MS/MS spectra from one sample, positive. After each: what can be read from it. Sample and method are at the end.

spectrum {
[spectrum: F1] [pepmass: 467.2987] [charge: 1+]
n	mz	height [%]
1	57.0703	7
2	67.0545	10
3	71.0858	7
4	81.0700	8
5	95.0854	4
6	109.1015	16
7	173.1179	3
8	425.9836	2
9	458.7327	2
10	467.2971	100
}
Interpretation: Low-mass fragments fit 173.1179 C9H17O3+, 109.1015 C8H13+, 95.0854 C7H11+, 81.0700 C6H9+, 71.0858 C5H11+, 67.0545 C5H7+, 57.0703 C4H9+. Candidate ion formulas, none certain: C26H43O7+, score 0.17. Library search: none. Eluted at 472 s.

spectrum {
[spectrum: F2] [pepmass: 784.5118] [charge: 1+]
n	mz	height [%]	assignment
1	57.0703	6	C4H9+
2	67.0546	6	C5H7+
3	71.0733	5
4	81.0699	5	C6H9+
5	86.0966	100	C5H12N+
6	95.0857	5	C7H11+
7	146.9818	63
8	184.0734	55	C5H15NO4P+
9	601.4438	41	C30H66O9P+
10	602.4479	9
}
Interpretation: Tentatively the lipid PC 34:5;O2 (C42H74NO10P, [M+H]+). A better scan would help confirm this. Confidence 0.58. Eluted at 460 s.

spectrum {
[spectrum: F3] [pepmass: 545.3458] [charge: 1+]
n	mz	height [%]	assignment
1	67.0548	8	C5H7+
2	81.0701	7	C6H9+
3	317.2092	13	C18H30NaO3+
4	545.3444	100	precursor
}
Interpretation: Best ion formula, uncertain: C30H50NaO7+. Eluted at 453 s.

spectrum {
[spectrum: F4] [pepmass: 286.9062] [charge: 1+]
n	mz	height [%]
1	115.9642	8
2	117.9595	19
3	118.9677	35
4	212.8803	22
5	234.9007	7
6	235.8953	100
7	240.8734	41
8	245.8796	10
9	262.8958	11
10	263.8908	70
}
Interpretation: Reads as inorganic or metal-containing ion. Confidence 0.80. Eluted at 482 s.

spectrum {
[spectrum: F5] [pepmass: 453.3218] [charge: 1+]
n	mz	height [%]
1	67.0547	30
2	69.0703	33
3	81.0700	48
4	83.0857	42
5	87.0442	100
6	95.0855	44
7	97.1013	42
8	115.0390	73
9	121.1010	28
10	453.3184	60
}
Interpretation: Candidate ion formulas, none certain: C26H45O6+, score 0.68. If C26H45O6+: peaks explained: 121.1010 C9H13+, 115.0390 C5H7O3+, 97.1013 C7H13+, 95.0855 C7H11+, 87.0442 C4H7O2+, 83.0857 C6H11+, 81.0700 C6H9+, 69.0703 C5H9+, 67.0547 C5H7+. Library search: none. Eluted at 479 s.

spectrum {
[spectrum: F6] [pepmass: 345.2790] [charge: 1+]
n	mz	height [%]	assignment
1	81.0699	26	C6H9+
2	91.0543	24	C7H7+
3	105.0699	37	C8H9+
4	119.0857	26	C9H11+
5	131.0853	29	C10H11+
6	133.1015	36	C10H13+
7	145.1013	16	C11H13+
8	175.1487	19	C13H19+
9	313.2533	18	C22H33O+ (loss of CH4O)
10	345.2794	100	precursor
}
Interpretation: Tentatively the lipid FA 22:4;O methyl ester (C23H38O3, [M+H-H2O]+). Confidence 0.57. Eluted at 464 s.

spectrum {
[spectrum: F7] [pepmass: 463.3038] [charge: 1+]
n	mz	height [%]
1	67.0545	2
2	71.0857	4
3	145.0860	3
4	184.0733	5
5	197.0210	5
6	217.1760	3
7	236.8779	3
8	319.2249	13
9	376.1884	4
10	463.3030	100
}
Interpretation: Low-mass fragments fit 145.0860 C7H13O3+, 71.0857 C5H11+, 67.0545 C5H7+. No confident formula. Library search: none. Eluted at 458 s.

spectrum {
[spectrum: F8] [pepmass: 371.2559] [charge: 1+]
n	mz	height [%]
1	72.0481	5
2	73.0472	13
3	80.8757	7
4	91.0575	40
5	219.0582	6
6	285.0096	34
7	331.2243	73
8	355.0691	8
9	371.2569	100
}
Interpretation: Best ion formula, uncertain: C22H36NaO3+. This ion alone may not settle the call. Eluted at 455 s.

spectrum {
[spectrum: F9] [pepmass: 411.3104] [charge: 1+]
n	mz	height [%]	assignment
1	57.0704	40	C4H9+
2	71.0495	100	C4H7O+
3	71.0859	23	C5H11+
4	81.0700	11	C6H9+
5	85.1015	10	C6H13+
6	95.0855	27	C7H11+
7	99.0441	69	C5H7O2+
8	123.1172	8	C9H15+
9	367.2830	12
10	411.3102	64	precursor
}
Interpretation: Best ion formula, uncertain: C24H43O5+. Eluted at 496 s.

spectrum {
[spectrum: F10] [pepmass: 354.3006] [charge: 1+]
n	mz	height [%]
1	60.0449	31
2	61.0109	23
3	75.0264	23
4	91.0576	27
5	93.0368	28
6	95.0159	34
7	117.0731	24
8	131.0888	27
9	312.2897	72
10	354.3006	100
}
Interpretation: The ion is C21H40NO3+. A better scan would help confirm this. Eluted at 496 s.

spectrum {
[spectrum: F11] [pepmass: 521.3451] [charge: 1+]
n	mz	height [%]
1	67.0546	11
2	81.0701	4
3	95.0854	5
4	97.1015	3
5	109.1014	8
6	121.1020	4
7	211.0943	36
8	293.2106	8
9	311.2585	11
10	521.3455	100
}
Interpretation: Low-mass fragments fit 109.1014 C8H13+, 97.1015 C7H13+, 95.0854 C7H11+, 81.0701 C6H9+, 67.0546 C5H7+. Candidate ion formulas, none certain: C28H50NaO7+, score 0.32. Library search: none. Eluted at 473 s.

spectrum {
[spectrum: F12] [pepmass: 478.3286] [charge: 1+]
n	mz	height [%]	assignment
1	57.0705	7	C4H9+
2	67.0549	8	C5H7+
3	79.0543	6	C6H7+
4	86.0966	64	C5H12N+
5	95.0857	9	C7H11+
6	124.9997	12	C2H6O4P+
7	163.0157	24	C5H8O4P+
8	303.1511	7
9	419.2524	7
10	478.3268	100	precursor
}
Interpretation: Probably LPC 16:0, C24H50NO7P, as [M+H-H2O]+. A better scan would help confirm this. Confidence 0.72. Eluted at 483 s.

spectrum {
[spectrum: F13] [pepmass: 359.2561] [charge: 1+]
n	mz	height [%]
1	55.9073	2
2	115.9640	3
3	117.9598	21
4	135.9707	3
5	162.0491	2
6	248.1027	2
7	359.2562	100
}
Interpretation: The ion is C21H36NaO3+. This ion alone may not settle the call. Eluted at 487 s.

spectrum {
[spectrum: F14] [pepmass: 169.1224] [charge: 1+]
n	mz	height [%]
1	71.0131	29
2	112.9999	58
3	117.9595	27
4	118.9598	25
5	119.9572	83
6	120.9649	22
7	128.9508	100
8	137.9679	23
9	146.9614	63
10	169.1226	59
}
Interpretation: The ion is C10H17O2+. A better scan would help confirm this. Some main peaks are unassigned, so the spectrum may be mixed. Eluted at 469 s.

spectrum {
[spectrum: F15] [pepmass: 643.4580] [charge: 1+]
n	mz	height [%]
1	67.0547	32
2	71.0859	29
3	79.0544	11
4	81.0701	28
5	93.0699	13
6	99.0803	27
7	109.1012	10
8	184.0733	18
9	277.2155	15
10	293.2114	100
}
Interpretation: Low-mass fragments fit 109.1012 C8H13+, 99.0803 C6H11O+, 93.0699 C7H9+, 81.0701 C6H9+, 79.0544 C6H7+, 71.0859 C5H11+, 67.0547 C5H7+. Candidate ion formulas, none certain: C39H63O7+, score 0.27. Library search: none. Eluted at 475 s.

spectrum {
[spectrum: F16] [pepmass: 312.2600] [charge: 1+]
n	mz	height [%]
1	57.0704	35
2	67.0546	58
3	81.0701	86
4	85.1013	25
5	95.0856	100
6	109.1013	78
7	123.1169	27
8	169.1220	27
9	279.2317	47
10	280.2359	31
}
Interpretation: Low-mass fragments fit 109.1013 C8H13+, 95.0856 C7H11+, 85.1013 C6H13+, 81.0701 C6H9+, 67.0546 C5H7+, 57.0704 C4H9+. No confident formula. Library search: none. Eluted at 467 s.

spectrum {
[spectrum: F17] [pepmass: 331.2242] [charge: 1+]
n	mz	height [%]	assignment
1	81.0699	8	C6H9+
2	91.0544	9	C7H7+
3	105.0700	10	C8H9+
4	131.0854	11	C10H11+
5	169.1019	7	C13H13+
6	201.1283	10
7	243.2106	8	C18H27+ (loss of CH5NaO3)
8	267.2111	9
9	285.2213	30
10	331.2244	100	precursor
}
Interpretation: The ion is C19H32NaO3+. Likely class: Fatty Acyls. This ion alone may not settle the call. Confidence 0.98. Eluted at 459 s.

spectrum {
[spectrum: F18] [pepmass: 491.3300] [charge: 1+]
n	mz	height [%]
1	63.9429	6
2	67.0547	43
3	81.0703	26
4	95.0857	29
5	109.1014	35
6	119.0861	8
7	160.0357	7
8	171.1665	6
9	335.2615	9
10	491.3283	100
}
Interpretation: Low-mass fragments fit 119.0861 C9H11+, 109.1014 C8H13+, 95.0857 C7H11+, 81.0703 C6H9+, 67.0547 C5H7+. Candidate ion formulas, none certain: C28H47N2O3S+, score 0.43. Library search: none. Eluted at 458 s.

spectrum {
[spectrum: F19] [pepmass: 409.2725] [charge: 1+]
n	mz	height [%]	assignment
1	57.0341	7	C3H5O+
2	57.0704	8	C4H9+
3	69.0703	9	C5H9+
4	71.0859	6	C5H11+
5	83.0857	14	C6H11+
6	95.0858	6	C7H11+
7	97.1013	12	C7H13+
8	111.1170	6	C8H15+
9	112.9999	81	CH6O4P+
10	169.0262	100	C4H10O5P+
}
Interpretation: Ion C20H42O6P+, likely [M+H]+ of C20H41O6P; structure open. Confidence 0.90. Eluted at 454 s.
Chance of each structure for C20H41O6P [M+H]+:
CCCCCCCCCCCCCCCC1OCC(COP(=O)(O)OC)O1 (in silico) 0.19
something else 0.81

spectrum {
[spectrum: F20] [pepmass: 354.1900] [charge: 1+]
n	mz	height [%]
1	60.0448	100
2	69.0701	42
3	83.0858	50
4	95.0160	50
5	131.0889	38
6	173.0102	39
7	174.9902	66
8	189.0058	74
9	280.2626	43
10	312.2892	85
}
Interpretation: Low-mass fragments fit 83.0858 C6H11+, 69.0701 C5H9+, 60.0448 C2H6NO+. No confident formula. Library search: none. Eluted at 494 s.

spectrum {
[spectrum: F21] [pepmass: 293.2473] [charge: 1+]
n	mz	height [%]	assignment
1	67.0547	53	C5H7+
2	81.0702	100	C6H9+
3	93.0701	10	C7H9+
4	95.0856	78	C7H11+
5	109.1013	28	C8H13+
6	121.1013	13	C9H13+
7	123.1167	25	C9H15+
8	149.0968	9	C10H13O+
9	177.1297	11
10	293.2476	52	precursor
}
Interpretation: Probably FA 18:3 methyl ester, C19H32O2, as [M+H]+. Confidence 0.73. Eluted at 477 s.

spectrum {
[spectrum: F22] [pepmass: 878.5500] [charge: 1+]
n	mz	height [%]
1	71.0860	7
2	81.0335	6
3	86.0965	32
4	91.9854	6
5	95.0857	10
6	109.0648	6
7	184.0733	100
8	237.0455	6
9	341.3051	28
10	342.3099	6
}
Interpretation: Low-mass fragments fit 109.0648 C7H9O+, 95.0857 C7H11+, 86.0965 C5H12N+, 81.0335 C5H5O+, 71.0860 C5H11+. No confident formula. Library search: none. Eluted at 493 s.

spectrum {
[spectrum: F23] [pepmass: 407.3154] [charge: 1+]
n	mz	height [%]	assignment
1	67.0547	61	C5H7+
2	69.0703	61	C5H9+
3	81.0701	100	C6H9+
4	83.0856	69	C6H11+
5	95.0856	100	C7H11+
6	109.1013	67	C8H13+
7	121.1012	87	C9H13+
8	135.1170	62	C10H15+
9	315.2676	91	C22H35O+ (loss of C3H8O3)
10	407.3158	100	precursor
}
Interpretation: Ion C25H43O4+, likely [M+H]+ of C25H42O4; structure open. Confidence 0.94. Eluted at 474 s.

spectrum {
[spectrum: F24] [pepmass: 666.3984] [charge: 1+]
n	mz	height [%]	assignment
1	57.0704	16	C4H9+
2	59.0496	15	C3H7O+
3	71.0860	17	C5H11+
4	81.0700	14	C6H9+
5	85.1014	10	C6H13+
6	95.0856	100	C7H11+
7	184.0737	12	C5H15NO4P+
8	341.3052	9	C21H41O3+
9	481.3895	77	C29H53O5+
10	482.3939	10
}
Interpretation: Tentatively the lipid PS 26:1;O (C32H60NO11P, [M+H]+). Confidence 0.73. Eluted at 457 s.

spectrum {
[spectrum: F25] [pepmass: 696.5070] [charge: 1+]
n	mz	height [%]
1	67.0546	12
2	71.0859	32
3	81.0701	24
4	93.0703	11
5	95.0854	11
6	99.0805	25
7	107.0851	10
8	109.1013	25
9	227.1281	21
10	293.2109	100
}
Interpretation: Low-mass fragments fit 109.1013 C8H13+, 107.0851 C8H11+, 99.0805 C6H11O+, 95.0854 C7H11+, 93.0703 C7H9+, 81.0701 C6H9+, 71.0859 C5H11+, 67.0546 C5H7+. No confident formula. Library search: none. Eluted at 475 s.

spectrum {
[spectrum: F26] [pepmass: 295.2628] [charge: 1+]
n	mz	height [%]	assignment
1	67.0546	36	C5H7+
2	69.0702	54	C5H9+
3	81.0701	61	C6H9+
4	83.0857	55	C6H11+
5	95.0856	69	C7H11+
6	97.1013	44	C7H13+
7	109.1013	49	C8H13+
8	133.1013	39	C10H13+
9	245.2265	100	C18H29+ (loss of CH6O2)
10	263.2370	75	C18H31O+ (loss of CH4O)
}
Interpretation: Tentatively the lipid FA 18:1;O methyl ester (C19H36O3, [M+H-H2O]+). Confidence 0.66. Eluted at 450 s.

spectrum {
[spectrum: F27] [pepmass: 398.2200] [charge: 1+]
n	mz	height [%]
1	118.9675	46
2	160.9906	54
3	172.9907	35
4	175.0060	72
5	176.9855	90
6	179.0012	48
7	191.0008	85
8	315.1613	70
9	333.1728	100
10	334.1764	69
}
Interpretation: No confident formula. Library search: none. Eluted at 493 s.

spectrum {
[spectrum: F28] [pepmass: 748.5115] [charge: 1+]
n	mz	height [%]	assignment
1	57.0705	7	C4H9+
2	67.0547	9	C5H7+
3	71.0859	12	C5H11+
4	86.0964	7	C5H12N+
5	95.0858	10	C7H11+
6	97.1013	6	C7H13+
7	184.0733	100	C5H15NO4P+
8	185.0782	7
9	277.2164	21	C18H29O2+
10	589.4812	21	C37H65O5+
}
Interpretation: Best ion formula, uncertain: C39H75NO10P+. Confidence 0.59. Eluted at 488 s.

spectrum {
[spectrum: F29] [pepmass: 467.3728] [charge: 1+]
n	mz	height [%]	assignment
1	57.0704	28	C4H9+
2	67.0546	74	C5H7+
3	69.0703	8	C5H9+
4	71.0858	33	C5H11+
5	81.0700	27	C6H9+
6	83.0856	18	C6H11+
7	85.1013	27	C6H13+
8	95.0856	36	C7H11+
9	109.1012	100	C8H13+
10	467.3743	45	precursor
}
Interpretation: Best ion formula, uncertain: C28H51O5+. Confidence 0.81. Eluted at 463 s.

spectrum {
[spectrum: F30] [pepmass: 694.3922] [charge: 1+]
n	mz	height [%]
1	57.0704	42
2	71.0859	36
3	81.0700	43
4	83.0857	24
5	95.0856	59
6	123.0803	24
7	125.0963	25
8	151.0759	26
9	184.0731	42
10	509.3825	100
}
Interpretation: Low-mass fragments fit 151.0759 C9H11O2+, 125.0963 C8H13O+, 123.0803 C8H11O+, 95.0856 C7H11+, 83.0857 C6H11+, 81.0700 C6H9+, 71.0859 C5H11+, 57.0704 C4H9+. Candidate ion formulas, none certain: C33H61NO12P+, score 0.33. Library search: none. Eluted at 463 s.

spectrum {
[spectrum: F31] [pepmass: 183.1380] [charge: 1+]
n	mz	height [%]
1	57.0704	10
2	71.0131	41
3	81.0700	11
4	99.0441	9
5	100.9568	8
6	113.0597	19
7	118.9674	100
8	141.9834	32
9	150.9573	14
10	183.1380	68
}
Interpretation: Best ion formula, uncertain: C11H19O2+. Some main peaks are unassigned, so the spectrum may be mixed. Eluted at 469 s.

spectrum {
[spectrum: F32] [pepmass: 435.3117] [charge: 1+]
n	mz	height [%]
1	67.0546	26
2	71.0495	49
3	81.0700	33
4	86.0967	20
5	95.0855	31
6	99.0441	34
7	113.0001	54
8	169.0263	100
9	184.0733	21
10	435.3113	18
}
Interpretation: Low-mass fragments fit 99.0441 C5H7O2+, 95.0855 C7H11+, 86.0967 C5H12N+, 81.0700 C6H9+, 71.0495 C4H7O+, 67.0546 C5H7+. No confident formula. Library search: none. Eluted at 477 s.

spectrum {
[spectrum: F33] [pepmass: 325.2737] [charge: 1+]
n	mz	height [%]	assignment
1	57.0704	93	C4H9+
2	67.0547	39	C5H7+
3	71.0859	86	C5H11+
4	81.0701	80	C6H9+
5	95.0857	47	C7H11+
6	121.1012	61	C9H13+
7	141.1275	100	C9H17O+
8	183.1382	90	C11H19O2+
9	261.8947	41
10	279.2314	59	C18H31O2+ (loss of C2H6O)
}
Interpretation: Ion C20H37O3+, likely [M+H]+ of C20H36O3; structure open. Confidence 0.85. Eluted at 487 s.

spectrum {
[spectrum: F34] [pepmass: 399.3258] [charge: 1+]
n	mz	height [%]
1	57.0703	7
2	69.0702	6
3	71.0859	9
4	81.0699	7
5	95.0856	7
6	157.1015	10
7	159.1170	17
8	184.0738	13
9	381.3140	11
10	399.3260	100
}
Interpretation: Low-mass fragments fit 159.1170 C12H15+, 157.1015 C12H13+, 95.0856 C7H11+, 81.0699 C6H9+, 71.0859 C5H11+, 69.0702 C5H9+, 57.0703 C4H9+. No confident formula. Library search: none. Eluted at 469 s.

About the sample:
Organism: Mus musculus
Acquired on: Q Exactive
Preparation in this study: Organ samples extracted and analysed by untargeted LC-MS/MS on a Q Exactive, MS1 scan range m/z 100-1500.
Sex: female
Material: lung
Dataset: ABX 3D Mouse Plates 22-28
Accession: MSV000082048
